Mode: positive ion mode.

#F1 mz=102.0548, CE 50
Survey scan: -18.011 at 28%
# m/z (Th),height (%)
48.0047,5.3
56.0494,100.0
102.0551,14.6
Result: Composition C4H8NO2+; not identified further. A better scan would help confirm this. Confidence 0.98. Retention 17.1 min.
Fragment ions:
102.0551 = C4H8NO2+ precursor
56.0494 = C3H6N+ (loss of CH2O2)
Chance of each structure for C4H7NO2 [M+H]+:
1-methylaziridine-2-carboxylic acid, CN1CC1C(=O)O: 0.12
2-hydroxybut-3-enamide, C=CC(O)C(N)=O: 0.06
not listed: 0.82

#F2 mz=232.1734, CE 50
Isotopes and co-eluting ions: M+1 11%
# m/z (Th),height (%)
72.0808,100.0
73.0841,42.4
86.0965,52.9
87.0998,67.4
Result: [M+H]+ of C11H22N2O3; a weak lead is ValylIsoleucine, CCC(C)C(NC(=O)C(N)C(C)C)C(=O)O or something close to it. Likely class: Carboxylic acids and derivatives. The selected precursor is its M+1 isotope peak. Confidence 0.51. Retention 17.1 min.

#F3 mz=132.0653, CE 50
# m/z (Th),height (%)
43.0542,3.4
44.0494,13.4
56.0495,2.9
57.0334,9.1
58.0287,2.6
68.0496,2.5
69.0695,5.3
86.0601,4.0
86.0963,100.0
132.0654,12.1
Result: Composition C5H10NO3+; not identified further. Much of the strong signal is not assigned to this ion. The spectrum may be mixed. Retention 17.1 min.

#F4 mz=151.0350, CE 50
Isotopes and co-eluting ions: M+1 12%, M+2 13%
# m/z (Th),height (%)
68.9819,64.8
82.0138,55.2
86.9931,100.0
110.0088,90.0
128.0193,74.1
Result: Reads as magnesium adduct ion (MgC5H7N2O2+). Confidence 0.80. Retention 17.1 min.

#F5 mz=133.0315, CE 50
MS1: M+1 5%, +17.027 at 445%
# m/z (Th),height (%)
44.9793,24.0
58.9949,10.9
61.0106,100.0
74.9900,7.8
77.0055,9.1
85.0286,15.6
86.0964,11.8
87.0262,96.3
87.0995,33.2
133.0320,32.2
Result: Mass differences fit CH2O2 to 87.0262, CH4S to 85.0286. Low-mass fragments fit 85.0286 C4H5O2+. Retention 17.1 min.

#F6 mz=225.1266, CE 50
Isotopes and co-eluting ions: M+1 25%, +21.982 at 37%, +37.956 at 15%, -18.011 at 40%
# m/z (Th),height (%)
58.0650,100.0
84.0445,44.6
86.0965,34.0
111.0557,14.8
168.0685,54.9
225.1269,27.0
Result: Low-mass fragments fit 86.0965 C5H12N+, 58.0650 C3H8N+. Retention 17.1 min.

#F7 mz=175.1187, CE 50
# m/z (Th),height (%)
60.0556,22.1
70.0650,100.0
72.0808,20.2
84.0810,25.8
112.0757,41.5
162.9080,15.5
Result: [M+H]+ of C6H14N4O2, probably Arginine, NC(N)=NCCCC(N)C(=O)O. Likely class: Carboxylic acids and derivatives. Confidence 0.75. The spectrum may be mixed. Retention 17.1 min.
Fragment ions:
84.0810 = C5H10N+ (loss of CH5N3O2)
72.0808 = C4H10N+
70.0650 = C4H8N+
Chance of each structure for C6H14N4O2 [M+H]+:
Arginine, NC(N)=NCCCC(N)C(=O)O: 0.75
not listed: 0.25

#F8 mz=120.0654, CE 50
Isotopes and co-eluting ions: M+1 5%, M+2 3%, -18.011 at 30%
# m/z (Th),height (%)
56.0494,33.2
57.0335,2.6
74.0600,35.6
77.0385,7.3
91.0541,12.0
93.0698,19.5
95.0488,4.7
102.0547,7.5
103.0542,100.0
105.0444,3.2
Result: Composition C4H10NO3+; not identified further. Retention 17.1 min.

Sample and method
Organism: Escherichia coli
Mass spectrometer: Thermo Orbitrap Exploris 240
This injection: time: 2 h; strain: clinical isolate; dose: 4x MIC; material: culture supernatant
Study: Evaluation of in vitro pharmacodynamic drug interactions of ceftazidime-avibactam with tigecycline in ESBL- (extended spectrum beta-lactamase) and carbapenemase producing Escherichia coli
